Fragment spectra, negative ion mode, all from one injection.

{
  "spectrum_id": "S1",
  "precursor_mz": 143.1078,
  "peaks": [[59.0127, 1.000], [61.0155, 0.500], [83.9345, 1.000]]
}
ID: C8H15O2-; most likely C8H16O2 as [M-H]-. No structure assigned. Some main peaks are unassigned, so the spectrum may be mixed. Retention time: 0.8 min.

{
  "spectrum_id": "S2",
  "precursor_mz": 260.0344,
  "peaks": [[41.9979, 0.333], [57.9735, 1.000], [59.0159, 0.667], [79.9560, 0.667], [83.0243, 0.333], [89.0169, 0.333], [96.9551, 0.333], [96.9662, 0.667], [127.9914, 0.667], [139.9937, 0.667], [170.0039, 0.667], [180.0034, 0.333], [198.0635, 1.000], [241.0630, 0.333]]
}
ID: Losses from the precursor: C5H8O4 to 127.9914. Ion formula probably C8H10N3O5S-. Retention time: 0.9 min.

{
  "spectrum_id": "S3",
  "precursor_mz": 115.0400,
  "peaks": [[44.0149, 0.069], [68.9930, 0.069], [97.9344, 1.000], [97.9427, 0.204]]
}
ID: Ion formula C5H7O3-; adduct and structure open. Some main peaks are unassigned, so the spectrum may be mixed. Retention time: 0.9 min.

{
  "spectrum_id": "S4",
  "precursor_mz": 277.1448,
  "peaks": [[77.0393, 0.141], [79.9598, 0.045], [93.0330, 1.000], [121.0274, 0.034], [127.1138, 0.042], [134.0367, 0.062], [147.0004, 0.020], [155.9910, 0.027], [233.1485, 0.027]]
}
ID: Ion formula C16H21O4-; adduct and structure open. A better scan would help confirm this. Some main peaks are unassigned, so the spectrum may be mixed. The spectrum may be mixed. Retention time: 0.9 min.

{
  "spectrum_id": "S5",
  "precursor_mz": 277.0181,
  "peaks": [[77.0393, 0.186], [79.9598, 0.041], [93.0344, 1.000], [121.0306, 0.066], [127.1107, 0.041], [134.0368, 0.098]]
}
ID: C13H9O5S-; most likely C13H10O5S as [M-H]-. No structure assigned. Retention time: 0.9 min.
Possible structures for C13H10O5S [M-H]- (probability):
2-phenoxycarbonylbenzenesulfonic acid, O=C(Oc1ccccc1)c1ccccc1S(=O)(=O)O: 0.46
4-phenoxycarbonylbenzenesulfonic acid, O=C(Oc1ccccc1)c1ccc(S(=O)(=O)O)cc1: 0.08
other: 0.46

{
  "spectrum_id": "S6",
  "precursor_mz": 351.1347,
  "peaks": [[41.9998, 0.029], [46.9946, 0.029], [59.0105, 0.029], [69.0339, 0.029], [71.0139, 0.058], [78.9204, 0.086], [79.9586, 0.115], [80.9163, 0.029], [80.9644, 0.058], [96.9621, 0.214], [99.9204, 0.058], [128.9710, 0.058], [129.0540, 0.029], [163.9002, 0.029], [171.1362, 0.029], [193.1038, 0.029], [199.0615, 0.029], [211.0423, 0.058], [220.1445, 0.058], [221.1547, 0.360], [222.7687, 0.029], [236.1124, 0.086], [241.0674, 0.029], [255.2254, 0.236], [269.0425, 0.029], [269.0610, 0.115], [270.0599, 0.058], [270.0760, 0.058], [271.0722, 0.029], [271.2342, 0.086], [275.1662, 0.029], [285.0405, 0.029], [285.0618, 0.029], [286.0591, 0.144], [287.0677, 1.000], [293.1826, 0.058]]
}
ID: Ion formula probably C17H25ClNaO4-. Another ion of the same compound would help confirm this. Retention time: 1.0 min.

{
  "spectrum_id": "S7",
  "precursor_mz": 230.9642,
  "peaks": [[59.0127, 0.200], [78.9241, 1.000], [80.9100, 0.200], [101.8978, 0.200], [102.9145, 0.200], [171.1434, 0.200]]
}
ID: Likely inorganic or metal-containing ion. Retention time: 1.0 min.

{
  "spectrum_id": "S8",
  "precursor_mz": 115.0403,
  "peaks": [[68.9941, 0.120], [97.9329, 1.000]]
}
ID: Ion formula probably C5H7O3-. A better scan would help confirm this. Some main peaks are unassigned, so the spectrum may be mixed. Retention time: 1.0 min.

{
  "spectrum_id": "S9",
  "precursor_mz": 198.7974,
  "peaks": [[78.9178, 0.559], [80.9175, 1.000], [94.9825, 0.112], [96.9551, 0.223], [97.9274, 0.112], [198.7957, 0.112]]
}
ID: Likely inorganic or metal-containing ion. The spectrum may be mixed. Retention time: 1.0 min.

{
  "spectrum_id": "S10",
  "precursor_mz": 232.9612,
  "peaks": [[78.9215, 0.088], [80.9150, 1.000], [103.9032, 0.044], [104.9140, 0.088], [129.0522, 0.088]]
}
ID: Likely inorganic or metal-containing ion. A better scan would help confirm this. The spectrum may be mixed. Retention time: 1.0 min.

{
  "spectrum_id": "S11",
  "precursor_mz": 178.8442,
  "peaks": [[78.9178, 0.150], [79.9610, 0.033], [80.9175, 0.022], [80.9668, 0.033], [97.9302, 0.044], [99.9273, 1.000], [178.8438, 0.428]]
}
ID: Likely inorganic or metal-containing ion. Retention time: 1.0 min.

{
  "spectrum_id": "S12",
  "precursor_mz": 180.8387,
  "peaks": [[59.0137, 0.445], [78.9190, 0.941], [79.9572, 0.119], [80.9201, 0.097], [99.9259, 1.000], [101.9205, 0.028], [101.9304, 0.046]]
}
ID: Likely inorganic or metal-containing ion. Retention time: 1.0 min.

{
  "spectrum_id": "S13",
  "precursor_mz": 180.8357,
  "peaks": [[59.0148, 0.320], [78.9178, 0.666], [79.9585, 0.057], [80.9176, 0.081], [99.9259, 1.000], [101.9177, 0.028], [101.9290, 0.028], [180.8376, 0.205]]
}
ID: Likely inorganic or metal-containing ion. Retention time: 1.0 min.

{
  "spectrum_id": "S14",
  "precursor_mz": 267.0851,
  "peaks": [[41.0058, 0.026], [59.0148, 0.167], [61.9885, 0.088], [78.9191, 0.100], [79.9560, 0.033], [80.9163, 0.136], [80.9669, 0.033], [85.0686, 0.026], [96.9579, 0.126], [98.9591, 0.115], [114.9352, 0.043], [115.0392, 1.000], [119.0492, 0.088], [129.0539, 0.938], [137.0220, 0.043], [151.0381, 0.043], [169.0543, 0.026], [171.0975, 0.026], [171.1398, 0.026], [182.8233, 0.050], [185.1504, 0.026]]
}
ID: By mass alone: 59.0148 C2H3O2-. Retention time: 1.1 min.

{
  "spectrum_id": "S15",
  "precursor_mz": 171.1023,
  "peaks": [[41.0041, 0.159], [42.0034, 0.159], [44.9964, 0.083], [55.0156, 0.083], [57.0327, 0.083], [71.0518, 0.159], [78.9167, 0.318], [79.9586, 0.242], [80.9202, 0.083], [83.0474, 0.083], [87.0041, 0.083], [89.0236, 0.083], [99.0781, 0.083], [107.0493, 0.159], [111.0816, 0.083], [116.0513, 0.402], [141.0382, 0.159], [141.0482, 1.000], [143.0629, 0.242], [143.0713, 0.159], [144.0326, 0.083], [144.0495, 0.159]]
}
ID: Ion formula C9H15O3-; adduct and structure open. A better scan would help confirm this. Some main peaks are unassigned, so the spectrum may be mixed. The spectrum may be mixed. Retention time: 1.1 min.

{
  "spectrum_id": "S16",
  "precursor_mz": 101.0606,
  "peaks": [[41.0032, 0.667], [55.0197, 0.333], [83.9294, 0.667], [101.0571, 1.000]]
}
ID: Losses from the precursor: C2H6O to 55.0197. C5H9O2-; most likely C5H10O2 as [M-H]-. No structure assigned. Retention time: 1.1 min.
Possible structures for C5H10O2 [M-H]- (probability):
Propyl acetate, CCCOC(C)=O: 0.34
1-propoxyethenol, C=C(O)OCCC: 0.05
other: 0.61

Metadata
Sample origin: Homo sapiens
Mass spectrometer: ABI Sciex 6600 TripleTOF
Material: Cultured cells
Genotype: circLARP2 knockout
Strain: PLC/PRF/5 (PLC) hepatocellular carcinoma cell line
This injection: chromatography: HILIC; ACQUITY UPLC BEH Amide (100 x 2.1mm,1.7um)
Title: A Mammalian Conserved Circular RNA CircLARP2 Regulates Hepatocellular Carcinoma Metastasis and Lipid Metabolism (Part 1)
